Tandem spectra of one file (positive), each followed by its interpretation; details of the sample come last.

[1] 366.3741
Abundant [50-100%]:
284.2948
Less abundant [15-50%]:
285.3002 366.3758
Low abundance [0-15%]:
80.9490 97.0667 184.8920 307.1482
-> [M+H]+ of C24H47NO; a weak lead is N-cyclohexyloctadecanamide, CCCCCCCCCCCCCCCCCC(=O)NC1CCCCC1 or something close to it. Confidence 0.65. It comes off at 10.1 min.
Possible structures for C24H47NO [M+H]+ (probability): N-cyclohexyloctadecanamide, CCCCCCCCCCCCCCCCCC(=O)NC1CCCCC1 0.65; other 0.35
Peaks: m/z 284.2948 C18H38NO+; m/z 366.3758 C24H48NO+ precursor

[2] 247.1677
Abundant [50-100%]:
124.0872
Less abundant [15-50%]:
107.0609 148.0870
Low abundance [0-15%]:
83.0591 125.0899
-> Best ion formula, uncertain: C12H19N6+. Confidence 0.74. It comes off at 9.9 min.
Peaks: m/z 107.0609 C6H7N2+; m/z 124.0872 C6H10N3+; m/z 148.0870 C8H10N3+

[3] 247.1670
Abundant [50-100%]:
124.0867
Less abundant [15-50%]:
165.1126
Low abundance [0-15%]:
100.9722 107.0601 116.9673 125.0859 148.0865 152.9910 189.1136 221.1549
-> Best ion formula, uncertain: C12H19N6+. Confidence 0.74. It comes off at 8.9 min.
Peaks: m/z 107.0601 C6H7N2+; m/z 124.0867 C6H10N3+; m/z 148.0865 C8H10N3+; m/z 165.1126 C8H13N4+; m/z 189.1136 C10H13N4+

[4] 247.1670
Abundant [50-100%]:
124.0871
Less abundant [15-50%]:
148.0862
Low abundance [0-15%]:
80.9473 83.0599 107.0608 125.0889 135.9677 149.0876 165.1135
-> Best ion formula, uncertain: C12H19N6+. Confidence 0.74. It comes off at 11.8 min.
Peaks: m/z 107.0608 C6H7N2+; m/z 124.0871 C6H10N3+; m/z 148.0862 C8H10N3+; m/z 165.1135 C8H13N4+

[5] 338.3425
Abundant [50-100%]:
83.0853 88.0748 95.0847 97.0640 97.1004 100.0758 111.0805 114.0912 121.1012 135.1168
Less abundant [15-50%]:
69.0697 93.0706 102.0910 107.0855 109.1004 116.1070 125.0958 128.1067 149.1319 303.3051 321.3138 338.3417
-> Likely formula C22H43NO ([M+H]+, ion C22H44NO+). Confidence 0.95. It comes off at 10.3 min.
Peaks: m/z 69.0697 C5H9+; m/z 83.0853 C6H11+; m/z 88.0748 C4H10NO+; m/z 93.0706 C7H9+; m/z 95.0847 C7H11+; m/z 97.0640 C6H9O+; m/z 97.1004 C7H13+; m/z 100.0758 C5H10NO+; m/z 102.0910 C5H12NO+; m/z 107.0855 C8H11+; m/z 109.1004 C8H13+; m/z 111.0805 C7H11O+; m/z 114.0912 C6H12NO+; m/z 116.1070 C6H14NO+; m/z 121.1012 C9H13+; m/z 125.0958 C8H13O+; m/z 128.1067 C7H14NO+; m/z 135.1168 C10H15+; m/z 149.1319 C11H17+; m/z 303.3051 C22H39+; m/z 321.3138 C22H41O+; m/z 338.3417 C22H44NO+ precursor

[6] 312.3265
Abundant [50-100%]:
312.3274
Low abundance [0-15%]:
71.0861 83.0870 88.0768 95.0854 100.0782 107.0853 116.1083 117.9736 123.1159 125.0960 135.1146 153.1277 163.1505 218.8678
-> Likely formula C20H41NO ([M+H]+, ion C20H42NO+). Confidence 0.76. It comes off at 9.8 min.
Possible structures for C20H41NO [M+H]+ (probability): Icosanamide, CCCCCCCCCCCCCCCCCCCC(N)=O 0.13; other 0.87
Peaks: m/z 71.0861 C5H11+; m/z 88.0768 C4H10NO+; m/z 95.0854 C7H11+; m/z 107.0853 C8H11+; m/z 123.1159 C9H15+; m/z 125.0960 C8H13O+; m/z 153.1277 C10H17O+; m/z 312.3274 C20H42NO+ precursor

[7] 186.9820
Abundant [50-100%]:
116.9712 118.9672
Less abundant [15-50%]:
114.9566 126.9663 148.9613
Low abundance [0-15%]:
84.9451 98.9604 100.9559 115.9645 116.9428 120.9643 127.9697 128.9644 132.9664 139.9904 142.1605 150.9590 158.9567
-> Likely inorganic or metal-containing ion. Confidence 0.80. It comes off at 11.6 min.

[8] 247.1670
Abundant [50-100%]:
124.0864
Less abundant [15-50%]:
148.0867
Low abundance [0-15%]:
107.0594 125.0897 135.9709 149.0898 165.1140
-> Best ion formula, uncertain: C12H19N6+. Confidence 0.74. It comes off at 11.2 min.
Peaks: m/z 107.0594 C6H7N2+; m/z 124.0864 C6H10N3+; m/z 148.0867 C8H10N3+; m/z 165.1140 C8H13N4+

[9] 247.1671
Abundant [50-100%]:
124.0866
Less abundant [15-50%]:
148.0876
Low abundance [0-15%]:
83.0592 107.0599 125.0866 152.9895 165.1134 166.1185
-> Best ion formula, uncertain: C12H19N6+. Confidence 0.74. It comes off at 9.4 min.
Peaks: m/z 107.0599 C6H7N2+; m/z 124.0866 C6H10N3+; m/z 148.0876 C8H10N3+; m/z 165.1134 C8H13N4+

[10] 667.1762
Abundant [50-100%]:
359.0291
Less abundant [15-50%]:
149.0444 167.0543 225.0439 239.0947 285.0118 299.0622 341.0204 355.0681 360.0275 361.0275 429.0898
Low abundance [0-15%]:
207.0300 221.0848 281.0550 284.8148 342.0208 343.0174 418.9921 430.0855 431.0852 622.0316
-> Likely siloxane background ion. Confidence 0.95. It comes off at 10.0 min.

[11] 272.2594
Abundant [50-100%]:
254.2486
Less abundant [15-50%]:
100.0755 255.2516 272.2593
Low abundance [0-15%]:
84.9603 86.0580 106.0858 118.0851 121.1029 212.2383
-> Likely formula C16H33NO2 ([M+H]+, ion C16H34NO2+). Confidence 0.80. It comes off at 5.9 min.
Possible structures for C16H33NO2 [M+H]+ (probability): CCCCCCCCCCCCN1CCOC(O)C1 (in silico) 0.11; other 0.89
Peaks: m/z 100.0755 C5H10NO+; m/z 212.2383 C14H30N+; m/z 254.2486 C16H32NO+; m/z 272.2593 C16H34NO2+ precursor

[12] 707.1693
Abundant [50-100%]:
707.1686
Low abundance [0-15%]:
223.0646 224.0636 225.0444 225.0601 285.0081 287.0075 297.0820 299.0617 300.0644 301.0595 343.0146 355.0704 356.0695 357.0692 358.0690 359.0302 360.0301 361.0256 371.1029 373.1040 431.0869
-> Likely siloxane background ion. A better scan would help confirm this. Confidence 0.93. It comes off at 10.0 min.

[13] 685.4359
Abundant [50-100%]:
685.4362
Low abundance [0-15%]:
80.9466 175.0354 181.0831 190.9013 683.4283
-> Ion formula C42H63NaO4P+; adduct and structure open. This ion alone may not settle the call. It comes off at 11.6 min.

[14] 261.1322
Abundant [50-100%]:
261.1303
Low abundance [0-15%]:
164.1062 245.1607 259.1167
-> Best ion formula, uncertain: C11H18N4NaO2+. It comes off at 13.0 min.

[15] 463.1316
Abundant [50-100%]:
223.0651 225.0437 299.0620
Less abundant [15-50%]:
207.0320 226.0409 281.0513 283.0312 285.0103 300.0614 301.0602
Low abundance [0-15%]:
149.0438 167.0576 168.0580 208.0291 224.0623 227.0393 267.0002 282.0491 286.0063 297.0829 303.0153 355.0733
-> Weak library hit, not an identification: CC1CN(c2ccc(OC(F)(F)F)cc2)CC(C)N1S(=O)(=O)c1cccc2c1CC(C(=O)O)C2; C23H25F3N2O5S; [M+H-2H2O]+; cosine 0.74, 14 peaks. It comes off at 8.3 min.

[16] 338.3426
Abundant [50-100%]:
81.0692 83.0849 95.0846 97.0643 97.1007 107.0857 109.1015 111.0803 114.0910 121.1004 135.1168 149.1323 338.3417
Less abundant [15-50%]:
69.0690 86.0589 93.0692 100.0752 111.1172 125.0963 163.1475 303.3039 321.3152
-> Likely formula C22H43NO ([M+H]+, ion C22H44NO+). Class: Fatty Acyls. Confidence 0.96. It comes off at 10.8 min.
Peaks: m/z 69.0690 C5H9+; m/z 81.0692 C6H9+; m/z 83.0849 C6H11+; m/z 86.0589 C4H8NO+; m/z 93.0692 C7H9+; m/z 95.0846 C7H11+; m/z 97.0643 C6H9O+; m/z 97.1007 C7H13+; m/z 100.0752 C5H10NO+; m/z 107.0857 C8H11+; m/z 109.1015 C8H13+; m/z 111.0803 C7H11O+; m/z 111.1172 C8H15+; m/z 114.0910 C6H12NO+; m/z 121.1004 C9H13+; m/z 125.0963 C8H13O+; m/z 135.1168 C10H15+; m/z 149.1323 C11H17+; m/z 163.1475 C12H19+; m/z 303.3039 C22H39+; m/z 321.3152 C22H41O+; m/z 338.3417 C22H44NO+ precursor

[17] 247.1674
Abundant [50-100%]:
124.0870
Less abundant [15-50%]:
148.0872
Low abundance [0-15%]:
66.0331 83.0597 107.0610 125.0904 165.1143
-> Best ion formula, uncertain: C12H19N6+. Confidence 0.74. It comes off at 12.9 min.
Peaks: m/z 66.0331 C4H4N+; m/z 83.0597 C4H7N2+; m/z 107.0610 C6H7N2+; m/z 124.0870 C6H10N3+; m/z 148.0872 C8H10N3+; m/z 165.1143 C8H13N4+

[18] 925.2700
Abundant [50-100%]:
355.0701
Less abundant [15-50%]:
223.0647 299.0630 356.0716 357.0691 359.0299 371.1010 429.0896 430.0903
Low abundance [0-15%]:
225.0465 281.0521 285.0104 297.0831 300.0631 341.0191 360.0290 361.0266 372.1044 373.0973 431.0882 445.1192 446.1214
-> Likely siloxane background ion. Confidence 0.95. It comes off at 11.3 min.

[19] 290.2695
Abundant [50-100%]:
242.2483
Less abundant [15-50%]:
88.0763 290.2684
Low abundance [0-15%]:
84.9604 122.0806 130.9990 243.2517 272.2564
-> Likely formula C16H35NO3 ([M+H]+, ion C16H36NO3+). Confidence 0.81. It comes off at 5.8 min.
Possible structures for C16H35NO3 [M+H]+ (probability): N,N-bis(2-hydroxyethyl)dodecan-1-amine oxide, CCCCCCCCCCCC[N+]([O-])(CCO)CCO 0.46; other 0.54
Peaks: m/z 88.0763 C4H10NO+; m/z 122.0806 C4H12NO3+; m/z 242.2483 C15H32NO+; m/z 290.2684 C16H36NO3+ precursor

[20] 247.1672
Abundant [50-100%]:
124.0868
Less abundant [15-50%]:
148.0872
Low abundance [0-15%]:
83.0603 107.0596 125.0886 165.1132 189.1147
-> Best ion formula, uncertain: C12H19N6+. Confidence 0.74. It comes off at 12.3 min.
Peaks: m/z 83.0603 C4H7N2+; m/z 107.0596 C6H7N2+; m/z 124.0868 C6H10N3+; m/z 148.0872 C8H10N3+; m/z 165.1132 C8H13N4+

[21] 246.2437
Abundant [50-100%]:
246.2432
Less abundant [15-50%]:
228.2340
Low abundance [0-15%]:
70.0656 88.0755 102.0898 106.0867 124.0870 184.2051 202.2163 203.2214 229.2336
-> Ion formula C14H32NO2+; adduct and structure open. Confidence 1.00. It comes off at 5.1 min.
Peaks: m/z 184.2051 C12H26N+; m/z 202.2163 C12H28NO+; m/z 246.2432 C14H32NO2+ precursor

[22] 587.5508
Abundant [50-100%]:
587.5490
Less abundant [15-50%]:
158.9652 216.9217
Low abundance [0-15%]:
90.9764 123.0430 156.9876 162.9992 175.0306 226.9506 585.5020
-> Likely inorganic or metal-containing ion. Confidence 0.80. It comes off at 13.0 min.

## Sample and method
MS platform: maXis
Run type: blank
Method: C18 reverse phase, positive ESI, Bruker maXis Impact HD
Data set: U19 - HNRC Plasma HIV and Depression - Updated Project - ReDU
Repository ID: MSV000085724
